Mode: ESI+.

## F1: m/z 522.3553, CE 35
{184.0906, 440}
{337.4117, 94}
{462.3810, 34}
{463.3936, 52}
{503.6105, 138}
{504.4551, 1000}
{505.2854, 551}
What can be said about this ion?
Ion formula probably C26H53NO7P+. Some main peaks are unassigned, so the spectrum may be mixed. The spectrum may be mixed. RT 5541 s.

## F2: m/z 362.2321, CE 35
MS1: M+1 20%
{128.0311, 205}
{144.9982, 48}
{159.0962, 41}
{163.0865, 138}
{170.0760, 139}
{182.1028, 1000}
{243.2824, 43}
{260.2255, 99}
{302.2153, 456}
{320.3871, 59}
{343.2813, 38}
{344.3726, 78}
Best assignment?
Ion formula probably C21H32NO4+. Some main peaks are unassigned, so the spectrum may be mixed. RT 5557 s.

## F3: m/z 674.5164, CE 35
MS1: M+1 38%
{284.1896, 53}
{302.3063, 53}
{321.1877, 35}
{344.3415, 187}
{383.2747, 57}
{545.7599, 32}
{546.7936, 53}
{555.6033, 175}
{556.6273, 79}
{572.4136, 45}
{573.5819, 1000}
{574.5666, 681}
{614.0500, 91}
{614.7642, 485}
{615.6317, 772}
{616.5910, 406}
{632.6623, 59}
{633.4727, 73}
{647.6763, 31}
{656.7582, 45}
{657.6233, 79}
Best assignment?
Likely inorganic or metal-containing ion. (p = 0.65). RT 5558 s.

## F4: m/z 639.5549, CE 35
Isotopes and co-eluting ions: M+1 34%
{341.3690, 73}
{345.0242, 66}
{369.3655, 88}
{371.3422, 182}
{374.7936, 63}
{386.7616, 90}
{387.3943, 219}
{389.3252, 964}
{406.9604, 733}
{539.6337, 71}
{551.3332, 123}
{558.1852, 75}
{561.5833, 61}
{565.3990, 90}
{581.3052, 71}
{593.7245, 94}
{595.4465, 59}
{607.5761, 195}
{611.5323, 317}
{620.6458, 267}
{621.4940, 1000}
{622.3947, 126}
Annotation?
Ion formula probably C39H75O6+. A better scan would help confirm this. Some main peaks are unassigned, so the spectrum may be mixed. RT 5558 s.

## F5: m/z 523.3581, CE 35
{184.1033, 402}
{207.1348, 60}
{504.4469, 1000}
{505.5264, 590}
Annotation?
Ion formula probably C26H53NO7P+. What was isolated is the M+1 isotope of that ion. RT 5559 s.

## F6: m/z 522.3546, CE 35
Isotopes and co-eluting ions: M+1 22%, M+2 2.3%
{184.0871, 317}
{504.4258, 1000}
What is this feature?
Ion formula probably C26H53NO7P+. A better scan would help confirm this. Some main peaks are unassigned, so the spectrum may be mixed. RT 5574 s.

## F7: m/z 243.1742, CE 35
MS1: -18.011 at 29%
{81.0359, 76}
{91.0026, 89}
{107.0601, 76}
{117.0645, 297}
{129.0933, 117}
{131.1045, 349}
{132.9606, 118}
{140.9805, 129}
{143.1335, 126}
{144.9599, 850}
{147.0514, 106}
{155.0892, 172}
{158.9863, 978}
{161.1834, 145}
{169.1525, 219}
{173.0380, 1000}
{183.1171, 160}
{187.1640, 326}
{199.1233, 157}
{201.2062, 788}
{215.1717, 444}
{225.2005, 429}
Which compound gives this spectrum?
Unknown. RT 5575 s.

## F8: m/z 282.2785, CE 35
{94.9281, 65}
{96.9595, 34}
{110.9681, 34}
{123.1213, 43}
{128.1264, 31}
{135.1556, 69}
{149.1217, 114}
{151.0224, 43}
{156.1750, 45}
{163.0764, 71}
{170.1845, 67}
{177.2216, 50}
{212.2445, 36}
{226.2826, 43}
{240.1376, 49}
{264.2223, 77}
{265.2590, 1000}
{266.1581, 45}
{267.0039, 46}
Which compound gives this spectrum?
Ion formula probably C18H36NO+. A better scan would help confirm this. Some main peaks are unassigned, so the spectrum may be mixed. RT 5579 s.

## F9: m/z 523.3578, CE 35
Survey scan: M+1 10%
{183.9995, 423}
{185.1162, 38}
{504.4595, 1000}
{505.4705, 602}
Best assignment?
Ion formula probably C26H53NO7P+. What was isolated is the M+1 isotope of that ion. RT 5591 s.

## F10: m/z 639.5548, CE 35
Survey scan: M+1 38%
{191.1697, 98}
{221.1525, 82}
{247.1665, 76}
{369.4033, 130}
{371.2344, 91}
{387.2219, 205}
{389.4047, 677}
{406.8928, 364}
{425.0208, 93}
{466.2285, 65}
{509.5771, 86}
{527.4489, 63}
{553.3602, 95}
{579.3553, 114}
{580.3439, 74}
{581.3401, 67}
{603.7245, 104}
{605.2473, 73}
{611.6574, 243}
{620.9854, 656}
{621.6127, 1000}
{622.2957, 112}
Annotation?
Ion formula probably C39H75O6+. A better scan would help confirm this. Some main peaks are unassigned, so the spectrum may be mixed. RT 5593 s.

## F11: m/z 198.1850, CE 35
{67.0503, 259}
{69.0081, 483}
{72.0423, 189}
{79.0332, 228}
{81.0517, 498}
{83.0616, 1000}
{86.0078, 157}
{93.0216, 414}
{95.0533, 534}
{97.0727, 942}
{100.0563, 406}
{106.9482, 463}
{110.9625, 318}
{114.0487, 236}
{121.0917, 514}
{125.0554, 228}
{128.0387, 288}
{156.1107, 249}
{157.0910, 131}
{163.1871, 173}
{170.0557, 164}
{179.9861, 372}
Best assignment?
Ion formula probably C12H24NO+. Some main peaks are unassigned, so the spectrum may be mixed. RT 5593 s.

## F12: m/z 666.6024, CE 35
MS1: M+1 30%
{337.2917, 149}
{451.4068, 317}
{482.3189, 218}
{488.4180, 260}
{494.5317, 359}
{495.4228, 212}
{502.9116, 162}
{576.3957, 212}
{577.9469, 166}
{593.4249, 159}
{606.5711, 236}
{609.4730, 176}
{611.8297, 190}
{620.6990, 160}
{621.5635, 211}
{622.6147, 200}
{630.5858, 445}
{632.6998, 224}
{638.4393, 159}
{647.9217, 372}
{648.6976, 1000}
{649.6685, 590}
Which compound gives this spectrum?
Ion formula probably C41H80NO5+. A better scan would help confirm this. Some main peaks are unassigned, so the spectrum may be mixed. RT 5596 s.

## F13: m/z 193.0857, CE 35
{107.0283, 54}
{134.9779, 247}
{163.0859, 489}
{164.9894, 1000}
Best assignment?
Ion formula probably C11H13O3+. A better scan would help confirm this. Some main peaks are unassigned, so the spectrum may be mixed. RT 5599 s.

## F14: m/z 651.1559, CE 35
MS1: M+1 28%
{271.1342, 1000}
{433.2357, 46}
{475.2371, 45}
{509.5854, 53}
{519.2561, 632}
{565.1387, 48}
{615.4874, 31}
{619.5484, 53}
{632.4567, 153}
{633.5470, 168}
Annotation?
The ion is C29H31O17+. A better scan would help confirm this. RT 5606 s.

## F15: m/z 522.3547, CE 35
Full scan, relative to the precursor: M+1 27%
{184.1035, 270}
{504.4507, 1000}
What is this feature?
Ion formula probably C26H53NO7P+. A better scan would help confirm this. Some main peaks are unassigned, so the spectrum may be mixed. RT 5607 s.

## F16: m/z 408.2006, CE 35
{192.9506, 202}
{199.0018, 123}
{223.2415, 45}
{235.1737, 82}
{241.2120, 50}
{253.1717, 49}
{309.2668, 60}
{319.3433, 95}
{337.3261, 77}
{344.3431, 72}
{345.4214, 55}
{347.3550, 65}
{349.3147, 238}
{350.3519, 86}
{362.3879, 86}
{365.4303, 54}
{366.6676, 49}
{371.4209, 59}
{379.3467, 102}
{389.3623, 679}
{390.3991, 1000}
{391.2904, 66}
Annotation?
Ion formula probably C21H30NO7+. Another ion of the same compound would help confirm this. Some main peaks are unassigned, so the spectrum may be mixed. RT 5614 s.

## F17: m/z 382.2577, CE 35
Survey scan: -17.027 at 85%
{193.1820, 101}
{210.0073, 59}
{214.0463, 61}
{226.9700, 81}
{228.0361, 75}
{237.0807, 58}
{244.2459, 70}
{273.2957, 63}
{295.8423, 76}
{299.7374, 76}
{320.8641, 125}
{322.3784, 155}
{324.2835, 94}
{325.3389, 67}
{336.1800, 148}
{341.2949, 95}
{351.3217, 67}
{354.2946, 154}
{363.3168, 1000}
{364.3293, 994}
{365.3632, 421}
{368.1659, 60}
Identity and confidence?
Ion formula probably C21H36NO5+. A better scan would help confirm this. Some main peaks are unassigned, so the spectrum may be mixed. RT 5629 s.

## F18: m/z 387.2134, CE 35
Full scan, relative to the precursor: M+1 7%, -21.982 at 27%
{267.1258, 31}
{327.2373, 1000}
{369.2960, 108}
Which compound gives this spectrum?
Ion formula probably C21H32NaO5+. A better scan would help confirm this. Some main peaks are unassigned, so the spectrum may be mixed. RT 5630 s.

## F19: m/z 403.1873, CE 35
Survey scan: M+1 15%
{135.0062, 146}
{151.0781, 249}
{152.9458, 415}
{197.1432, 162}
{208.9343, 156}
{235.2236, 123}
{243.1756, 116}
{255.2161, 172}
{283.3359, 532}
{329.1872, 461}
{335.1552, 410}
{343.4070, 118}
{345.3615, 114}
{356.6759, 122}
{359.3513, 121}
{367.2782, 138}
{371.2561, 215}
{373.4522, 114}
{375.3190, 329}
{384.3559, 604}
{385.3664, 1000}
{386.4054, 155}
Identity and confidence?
Ion formula probably C21H32KO5+. Another ion of the same compound would help confirm this. Some main peaks are unassigned, so the spectrum may be mixed. RT 5631 s.

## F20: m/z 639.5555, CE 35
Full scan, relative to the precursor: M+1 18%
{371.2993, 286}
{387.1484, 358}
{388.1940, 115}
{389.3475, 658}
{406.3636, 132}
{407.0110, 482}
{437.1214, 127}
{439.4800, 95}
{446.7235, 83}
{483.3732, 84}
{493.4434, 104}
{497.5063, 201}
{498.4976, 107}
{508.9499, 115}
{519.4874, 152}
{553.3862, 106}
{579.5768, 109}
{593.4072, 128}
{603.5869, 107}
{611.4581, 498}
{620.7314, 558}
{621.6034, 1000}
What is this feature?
Ion formula probably C39H75O6+. A better scan would help confirm this. Some main peaks are unassigned, so the spectrum may be mixed. RT 5639 s.

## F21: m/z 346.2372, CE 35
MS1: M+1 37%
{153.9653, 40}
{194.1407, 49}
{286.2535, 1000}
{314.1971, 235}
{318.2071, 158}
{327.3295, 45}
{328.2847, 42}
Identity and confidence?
Losses from the precursor: C2H4 to 318.2071. Formula candidates: C21H32NO3+, score 0.70. Top candidate: [M+H]+ of C21H31NO3. RT 5640 s.

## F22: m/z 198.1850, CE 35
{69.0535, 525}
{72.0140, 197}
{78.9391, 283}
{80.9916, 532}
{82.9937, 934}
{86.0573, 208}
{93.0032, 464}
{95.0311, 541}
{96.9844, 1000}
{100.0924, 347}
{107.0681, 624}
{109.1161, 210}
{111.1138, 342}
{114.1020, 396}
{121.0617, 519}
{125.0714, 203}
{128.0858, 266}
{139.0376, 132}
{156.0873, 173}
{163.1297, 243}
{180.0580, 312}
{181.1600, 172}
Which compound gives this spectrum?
Ion formula probably C12H24NO+. Some main peaks are unassigned, so the spectrum may be mixed. RT 5662 s.

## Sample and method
Listed for the study as a whole: Petroselinum crispum, blank sample
Acquired on: LTQ-FT (Thermo Fisher Scientific)
This injection: tissue: root; organism: Petroselinum crispum; cultivar: Paramount; treatment: cultivation shelf grown
Project: LC-MS analysis of parsley
